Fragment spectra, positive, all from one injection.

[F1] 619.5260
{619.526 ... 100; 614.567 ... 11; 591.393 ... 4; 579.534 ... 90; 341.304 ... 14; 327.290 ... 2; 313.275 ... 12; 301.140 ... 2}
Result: Best ion formula, uncertain: C37H72NaO5+. It comes off at 8.4 min.
Peaks: 313.275 = C19H37O3+; 341.304 = C21H41O3+; 619.526 = C37H72NaO5+ (precursor)

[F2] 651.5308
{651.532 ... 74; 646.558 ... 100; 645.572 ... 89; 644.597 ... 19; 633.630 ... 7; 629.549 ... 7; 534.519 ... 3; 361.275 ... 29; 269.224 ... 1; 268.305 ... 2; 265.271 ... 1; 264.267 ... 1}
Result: Reads as inorganic or metal-containing ion. It comes off at 8.5 min.

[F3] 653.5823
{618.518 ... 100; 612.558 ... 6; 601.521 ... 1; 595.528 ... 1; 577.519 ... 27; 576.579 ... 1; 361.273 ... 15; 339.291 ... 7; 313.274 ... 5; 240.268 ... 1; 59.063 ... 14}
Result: Best ion formula, uncertain: C39H77N2O5+. This ion alone may not settle the call. Some main peaks are unassigned, so the spectrum may be mixed. It comes off at 8.0 min.

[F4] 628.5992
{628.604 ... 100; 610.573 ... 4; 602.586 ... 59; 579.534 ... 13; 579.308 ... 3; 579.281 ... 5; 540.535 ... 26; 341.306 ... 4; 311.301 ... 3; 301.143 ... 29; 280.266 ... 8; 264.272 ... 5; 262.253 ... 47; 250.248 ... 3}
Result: Likely formula C42H79NO3 ([M+H-H2O]+, ion C42H78NO2+). This scan alone may not settle the call. It comes off at 8.1 min.
Peaks: 262.253 = C18H32N+; 280.266 = C18H34NO+; 602.586 = C40H76NO2+; 628.604 = C42H78NO2+ (precursor)

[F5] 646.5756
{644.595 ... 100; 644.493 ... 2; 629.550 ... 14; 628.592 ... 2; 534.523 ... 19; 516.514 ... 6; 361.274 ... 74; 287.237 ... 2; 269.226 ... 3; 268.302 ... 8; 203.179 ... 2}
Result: Best ion formula, uncertain: C41H76NO4+. It comes off at 8.5 min.
Peaks: 268.302 = C18H38N+; 361.274 = C23H37O3+; 516.514 = C35H66NO+; 534.523 = C35H68NO2+; 629.550 = C41H73O4+

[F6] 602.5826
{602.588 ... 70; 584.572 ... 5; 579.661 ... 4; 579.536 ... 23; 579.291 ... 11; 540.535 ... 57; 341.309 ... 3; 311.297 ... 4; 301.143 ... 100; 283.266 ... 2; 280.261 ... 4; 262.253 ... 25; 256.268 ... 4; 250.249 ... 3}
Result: Best ion formula, uncertain: C40H76NO2+. This scan alone may not settle the call. Some main peaks are unassigned, so the spectrum may be mixed. It comes off at 8.1 min.

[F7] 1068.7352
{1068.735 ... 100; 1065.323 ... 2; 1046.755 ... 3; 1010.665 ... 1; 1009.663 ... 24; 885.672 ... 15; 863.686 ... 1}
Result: Likely formula C64H104NO8P ([M+Na]+, ion C64H104NNaO8P+). It comes off at 8.3 min.
Peaks: 1009.663 = C61H95NaO8P+; 1068.735 = C64H104NNaO8P+ (precursor)

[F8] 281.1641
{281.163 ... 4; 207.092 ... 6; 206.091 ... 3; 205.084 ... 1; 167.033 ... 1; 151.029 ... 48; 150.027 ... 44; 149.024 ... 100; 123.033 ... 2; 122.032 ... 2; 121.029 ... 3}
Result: Best ion formula, uncertain: C16H23O4+. The selected precursor is its M+2 isotope peak. It comes off at 8.1 min.

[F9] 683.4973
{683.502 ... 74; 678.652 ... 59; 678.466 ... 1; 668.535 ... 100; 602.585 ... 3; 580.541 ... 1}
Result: Best ion formula, uncertain: C41H72KO5+. This ion alone may not settle the call. Some main peaks are unassigned, so the spectrum may be mixed. It comes off at 8.0 min.

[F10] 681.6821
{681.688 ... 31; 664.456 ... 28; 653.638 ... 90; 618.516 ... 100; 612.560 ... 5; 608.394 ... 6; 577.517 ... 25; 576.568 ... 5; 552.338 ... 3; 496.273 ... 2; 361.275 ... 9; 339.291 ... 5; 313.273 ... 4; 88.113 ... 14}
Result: Reads as inorganic or metal-containing ion. This scan alone may not settle the call. It comes off at 8.0 min.

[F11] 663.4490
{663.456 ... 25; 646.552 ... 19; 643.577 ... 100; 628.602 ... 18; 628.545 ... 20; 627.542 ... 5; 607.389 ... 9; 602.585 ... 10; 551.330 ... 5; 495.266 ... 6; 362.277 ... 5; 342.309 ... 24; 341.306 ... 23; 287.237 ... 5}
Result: Best ion formula, uncertain: C42H64O4P+. This scan alone may not settle the call. Some main peaks are unassigned, so the spectrum may be mixed. It comes off at 8.1 min.

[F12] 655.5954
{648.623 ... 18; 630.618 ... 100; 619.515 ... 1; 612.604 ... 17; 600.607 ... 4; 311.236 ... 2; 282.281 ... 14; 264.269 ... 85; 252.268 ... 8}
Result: Reads as inorganic or metal-containing ion. It comes off at 8.4 min.

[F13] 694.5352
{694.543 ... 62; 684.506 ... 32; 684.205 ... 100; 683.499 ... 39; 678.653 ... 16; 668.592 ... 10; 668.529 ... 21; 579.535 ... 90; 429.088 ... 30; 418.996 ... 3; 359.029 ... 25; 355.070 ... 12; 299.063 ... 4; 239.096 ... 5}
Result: Ion formula C37H77NO8P+; adduct and structure open. Some main peaks are unassigned, so the spectrum may be mixed. It comes off at 8.1 min.

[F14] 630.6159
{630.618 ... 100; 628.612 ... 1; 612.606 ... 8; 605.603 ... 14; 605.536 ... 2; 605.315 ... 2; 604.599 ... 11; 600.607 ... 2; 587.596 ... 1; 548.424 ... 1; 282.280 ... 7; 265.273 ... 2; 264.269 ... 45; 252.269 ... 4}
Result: Ion formula C42H80NO2+; adduct and structure open. This scan alone may not settle the call. It comes off at 8.4 min.
Peaks: 252.269 = C17H34N+; 264.269 = C18H34N+; 282.280 = C18H36NO+; 600.607 = C41H78NO+

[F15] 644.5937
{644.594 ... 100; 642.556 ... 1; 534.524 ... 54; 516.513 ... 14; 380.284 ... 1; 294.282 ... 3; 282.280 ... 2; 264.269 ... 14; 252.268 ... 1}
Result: Best ion formula, uncertain: C40H79NNaO3+. This scan alone may not settle the call. It comes off at 8.5 min.
Peaks: 264.269 = C18H34N+; 644.594 = C40H79NNaO3+ (precursor)

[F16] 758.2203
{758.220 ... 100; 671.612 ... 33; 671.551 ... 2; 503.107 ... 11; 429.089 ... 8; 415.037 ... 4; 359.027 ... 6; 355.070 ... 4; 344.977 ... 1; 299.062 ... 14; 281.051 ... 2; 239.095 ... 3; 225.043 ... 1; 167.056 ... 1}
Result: Reads as siloxane background ion. It comes off at 8.6 min.

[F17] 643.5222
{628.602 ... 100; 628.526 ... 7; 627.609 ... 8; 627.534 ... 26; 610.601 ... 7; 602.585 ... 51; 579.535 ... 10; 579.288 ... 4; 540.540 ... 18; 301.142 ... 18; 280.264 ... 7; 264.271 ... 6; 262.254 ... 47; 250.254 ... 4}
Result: Best ion formula, uncertain: C39H72NaO5+. This scan alone may not settle the call. It comes off at 8.1 min.

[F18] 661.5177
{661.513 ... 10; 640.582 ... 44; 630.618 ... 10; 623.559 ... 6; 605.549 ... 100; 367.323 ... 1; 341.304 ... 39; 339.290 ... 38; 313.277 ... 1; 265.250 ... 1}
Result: Best ion formula, uncertain: C39H74KO5+. It comes off at 8.4 min.
Peaks: 339.290 = C21H39O3+; 341.304 = C21H41O3+; 605.549 = C39H73O4+; 661.513 = C39H74KO5+ (precursor)

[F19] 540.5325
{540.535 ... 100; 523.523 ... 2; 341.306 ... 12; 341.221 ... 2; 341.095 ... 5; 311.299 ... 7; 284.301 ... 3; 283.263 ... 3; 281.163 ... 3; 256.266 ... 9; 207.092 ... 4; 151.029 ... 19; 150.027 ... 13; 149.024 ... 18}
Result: Best ion formula, uncertain: C34H70NO3+. This scan alone may not settle the call. It comes off at 8.1 min.

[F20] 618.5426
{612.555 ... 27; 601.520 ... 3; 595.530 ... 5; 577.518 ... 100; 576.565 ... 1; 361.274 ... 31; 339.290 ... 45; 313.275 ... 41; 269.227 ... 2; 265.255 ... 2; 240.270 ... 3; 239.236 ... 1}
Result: Reads as inorganic or metal-containing ion. This scan alone may not settle the call. It comes off at 7.9 min.

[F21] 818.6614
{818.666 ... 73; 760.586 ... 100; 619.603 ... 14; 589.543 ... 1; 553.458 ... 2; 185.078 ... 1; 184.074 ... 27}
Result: Best ion formula, uncertain: C46H93NO8P+. It comes off at 8.2 min.
Peaks: 184.074 = C5H15NO4P+; 619.603 = C41H79O3+; 760.586 = C42H83NO8P+; 818.666 = C46H93NO8P+ (precursor)

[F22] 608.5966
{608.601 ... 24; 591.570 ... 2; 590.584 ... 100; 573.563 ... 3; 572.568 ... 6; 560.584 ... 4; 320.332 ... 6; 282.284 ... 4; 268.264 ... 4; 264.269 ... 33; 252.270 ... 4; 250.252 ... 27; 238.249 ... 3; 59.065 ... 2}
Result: Ion formula C39H78NO3+; adduct and structure open. It comes off at 8.2 min.

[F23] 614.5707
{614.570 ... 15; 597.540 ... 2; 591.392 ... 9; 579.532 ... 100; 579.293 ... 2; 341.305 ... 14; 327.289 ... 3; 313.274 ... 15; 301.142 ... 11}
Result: Ion formula C37H76NO5+; adduct and structure open. This scan alone may not settle the call. It comes off at 8.4 min.

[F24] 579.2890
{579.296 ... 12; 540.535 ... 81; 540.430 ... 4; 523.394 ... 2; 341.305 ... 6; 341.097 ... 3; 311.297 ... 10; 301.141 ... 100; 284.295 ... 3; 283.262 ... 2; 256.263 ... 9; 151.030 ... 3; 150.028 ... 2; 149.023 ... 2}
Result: Ion formula C32H44NaO8+; adduct and structure open. This scan alone may not settle the call. It comes off at 8.1 min.
Peaks: 301.141 = C16H22NaO4+; 311.297 = C20H39O2+; 579.296 = C32H44NaO8+ (precursor)

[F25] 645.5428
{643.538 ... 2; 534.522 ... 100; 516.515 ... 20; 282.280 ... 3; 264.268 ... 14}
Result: Ion formula C39H74NaO5+; adduct and structure open. This scan alone may not settle the call. It comes off at 8.5 min.

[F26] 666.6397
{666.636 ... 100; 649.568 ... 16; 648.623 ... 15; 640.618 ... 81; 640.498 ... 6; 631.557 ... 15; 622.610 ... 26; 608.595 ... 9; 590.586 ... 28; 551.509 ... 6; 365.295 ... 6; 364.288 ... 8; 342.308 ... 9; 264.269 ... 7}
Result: Reads as inorganic or metal-containing ion. It comes off at 8.2 min.

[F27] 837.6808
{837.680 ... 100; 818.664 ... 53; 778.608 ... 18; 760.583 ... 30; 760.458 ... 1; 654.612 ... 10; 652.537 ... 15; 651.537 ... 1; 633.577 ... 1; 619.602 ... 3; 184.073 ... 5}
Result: Likely formula C47H95N2O6P ([M+Na]+, ion C47H95N2NaO6P+). It comes off at 8.2 min.
Peaks: 778.608 = C44H86NNaO6P+; 837.680 = C47H95N2NaO6P+ (precursor)

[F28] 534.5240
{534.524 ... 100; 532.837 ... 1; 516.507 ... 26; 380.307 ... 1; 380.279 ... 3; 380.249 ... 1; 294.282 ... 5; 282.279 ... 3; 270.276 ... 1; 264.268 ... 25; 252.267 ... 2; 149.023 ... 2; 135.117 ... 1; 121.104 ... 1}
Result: Best ion formula, uncertain: C35H68NO2+. This scan alone may not settle the call. It comes off at 8.5 min.

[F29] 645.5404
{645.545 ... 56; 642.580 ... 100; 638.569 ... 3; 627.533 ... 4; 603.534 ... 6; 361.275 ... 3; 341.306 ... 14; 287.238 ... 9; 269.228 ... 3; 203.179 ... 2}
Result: Best ion formula, uncertain: C41H73O5+. Some main peaks are unassigned, so the spectrum may be mixed. It comes off at 8.0 min.

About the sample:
Sample origin: Mus musculus
Time: 1 year old
Method: QTOF positive mode
Sex: female
Material: retinal tissue
Genotype: ABCA1/ABCG1 double knockout, macrophage specific (LysM Cre)
Title: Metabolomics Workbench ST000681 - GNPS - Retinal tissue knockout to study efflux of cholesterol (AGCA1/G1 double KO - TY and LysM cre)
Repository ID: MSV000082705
